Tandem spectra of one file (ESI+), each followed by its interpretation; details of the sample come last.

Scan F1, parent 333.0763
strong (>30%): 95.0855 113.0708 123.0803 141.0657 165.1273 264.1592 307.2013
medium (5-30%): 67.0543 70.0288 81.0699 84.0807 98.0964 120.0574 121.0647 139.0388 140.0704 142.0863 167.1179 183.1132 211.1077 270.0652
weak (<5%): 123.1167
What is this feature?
Tentative composition C20H13O5+. The call may need more than this one scan. Much of the strong signal is not assigned to this ion. RT 189 s.

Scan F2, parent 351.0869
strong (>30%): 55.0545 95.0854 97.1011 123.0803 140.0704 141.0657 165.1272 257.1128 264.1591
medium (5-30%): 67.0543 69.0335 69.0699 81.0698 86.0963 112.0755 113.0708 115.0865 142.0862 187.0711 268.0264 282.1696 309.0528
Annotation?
Fragments with one fitting formula: 141.0657 C6H9N2O2+, 97.1011 C7H13+, 95.0854 C7H11+. No formula scored well. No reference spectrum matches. RT 190 s.

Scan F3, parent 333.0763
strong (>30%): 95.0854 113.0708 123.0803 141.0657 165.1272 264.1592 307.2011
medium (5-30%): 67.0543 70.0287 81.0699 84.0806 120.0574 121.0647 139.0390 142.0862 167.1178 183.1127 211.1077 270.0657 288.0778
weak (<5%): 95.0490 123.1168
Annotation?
Tentative composition C20H13O5+. The call may need more than this one scan. Much of the strong signal is not assigned to this ion. RT 190 s.

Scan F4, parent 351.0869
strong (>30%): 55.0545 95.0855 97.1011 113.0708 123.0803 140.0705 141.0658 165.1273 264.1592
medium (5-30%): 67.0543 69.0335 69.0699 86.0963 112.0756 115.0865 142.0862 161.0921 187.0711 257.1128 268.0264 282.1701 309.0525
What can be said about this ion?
Fragments with one fitting formula: 97.1011 C7H13+, 95.0855 C7H11+, 55.0545 C4H7+. No formula scored well. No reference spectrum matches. RT 190 s.

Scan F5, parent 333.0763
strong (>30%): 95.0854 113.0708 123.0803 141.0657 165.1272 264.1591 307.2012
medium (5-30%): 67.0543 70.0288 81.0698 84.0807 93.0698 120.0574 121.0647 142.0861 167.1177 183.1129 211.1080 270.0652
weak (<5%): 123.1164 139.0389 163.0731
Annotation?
Tentative composition C20H13O5+. The call may need more than this one scan. Much of the strong signal is not assigned to this ion. RT 190 s.

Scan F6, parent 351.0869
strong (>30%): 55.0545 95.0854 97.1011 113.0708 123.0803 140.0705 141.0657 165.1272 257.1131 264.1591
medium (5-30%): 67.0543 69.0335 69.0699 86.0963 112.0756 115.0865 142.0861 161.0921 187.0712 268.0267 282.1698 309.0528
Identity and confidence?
Fragments with one fitting formula: 141.0657 C6H9N2O2+, 97.1011 C7H13+, 95.0854 C7H11+. No formula scored well. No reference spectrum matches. RT 190 s.

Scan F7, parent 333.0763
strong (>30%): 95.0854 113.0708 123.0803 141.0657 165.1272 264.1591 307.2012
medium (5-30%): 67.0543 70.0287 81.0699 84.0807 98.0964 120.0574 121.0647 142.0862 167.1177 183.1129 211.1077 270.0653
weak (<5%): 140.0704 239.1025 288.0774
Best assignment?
Tentative composition C20H13O5+. The call may need more than this one scan. Much of the strong signal is not assigned to this ion. RT 190 s.

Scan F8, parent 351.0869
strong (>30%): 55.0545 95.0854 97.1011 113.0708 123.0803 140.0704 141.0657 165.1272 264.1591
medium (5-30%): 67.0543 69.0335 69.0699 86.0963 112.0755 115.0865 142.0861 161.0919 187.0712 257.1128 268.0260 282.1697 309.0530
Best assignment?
Fragments with one fitting formula: 141.0657 C6H9N2O2+, 97.1011 C7H13+, 95.0854 C7H11+. No formula scored well. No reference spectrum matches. RT 190 s.

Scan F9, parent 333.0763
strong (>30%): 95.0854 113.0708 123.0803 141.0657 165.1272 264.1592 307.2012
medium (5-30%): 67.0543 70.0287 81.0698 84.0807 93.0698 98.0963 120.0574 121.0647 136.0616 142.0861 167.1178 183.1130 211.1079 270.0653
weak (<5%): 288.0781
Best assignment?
Tentative composition C20H13O5+. The call may need more than this one scan. Much of the strong signal is not assigned to this ion. RT 190 s.

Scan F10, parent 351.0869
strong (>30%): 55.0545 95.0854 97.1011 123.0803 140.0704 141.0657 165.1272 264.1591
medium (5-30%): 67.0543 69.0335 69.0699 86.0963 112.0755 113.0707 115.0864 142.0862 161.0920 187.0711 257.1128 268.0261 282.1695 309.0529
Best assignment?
Fragments with one fitting formula: 141.0657 C6H9N2O2+, 97.1011 C7H13+, 95.0854 C7H11+. No formula scored well. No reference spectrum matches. RT 190 s.

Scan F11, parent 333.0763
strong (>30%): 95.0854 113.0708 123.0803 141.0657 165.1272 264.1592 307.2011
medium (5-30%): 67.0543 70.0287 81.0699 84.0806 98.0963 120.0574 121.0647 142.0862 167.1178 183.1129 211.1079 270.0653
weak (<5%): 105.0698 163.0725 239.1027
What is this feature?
Tentative composition C20H13O5+. The call may need more than this one scan. Much of the strong signal is not assigned to this ion. RT 190 s.

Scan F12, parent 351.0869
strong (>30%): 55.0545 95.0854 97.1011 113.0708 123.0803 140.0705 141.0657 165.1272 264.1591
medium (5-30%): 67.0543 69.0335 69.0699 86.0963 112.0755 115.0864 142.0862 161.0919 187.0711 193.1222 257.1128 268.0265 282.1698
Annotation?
Tentative composition C20H15O6+. This scan alone may not settle the call. RT 190 s.

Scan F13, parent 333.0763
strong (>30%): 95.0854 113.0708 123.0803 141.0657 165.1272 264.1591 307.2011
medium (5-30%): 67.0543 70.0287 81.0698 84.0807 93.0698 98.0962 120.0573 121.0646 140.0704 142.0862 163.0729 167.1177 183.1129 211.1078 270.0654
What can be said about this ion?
Tentative composition C20H13O5+. The call may need more than this one scan. Much of the strong signal is not assigned to this ion. RT 190 s.

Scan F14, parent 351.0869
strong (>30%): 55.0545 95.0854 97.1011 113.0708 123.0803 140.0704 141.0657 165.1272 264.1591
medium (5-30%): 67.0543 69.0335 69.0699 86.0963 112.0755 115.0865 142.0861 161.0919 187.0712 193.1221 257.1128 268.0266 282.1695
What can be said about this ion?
Fragments with one fitting formula: 141.0657 C6H9N2O2+, 97.1011 C7H13+, 95.0854 C7H11+. No formula scored well. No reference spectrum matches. RT 191 s.

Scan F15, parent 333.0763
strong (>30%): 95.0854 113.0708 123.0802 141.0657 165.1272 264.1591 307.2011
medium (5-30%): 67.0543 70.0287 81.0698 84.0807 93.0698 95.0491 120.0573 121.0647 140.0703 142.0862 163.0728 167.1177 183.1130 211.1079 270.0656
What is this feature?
Tentative composition C20H13O5+. The call may need more than this one scan. Much of the strong signal is not assigned to this ion. RT 191 s.

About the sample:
Mass spectrometer: Q Exactive
This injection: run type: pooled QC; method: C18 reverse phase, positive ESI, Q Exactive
Data set: Chemical and Genetic Fungal Diversity
Keywords: LCMS, ALTERNARIA
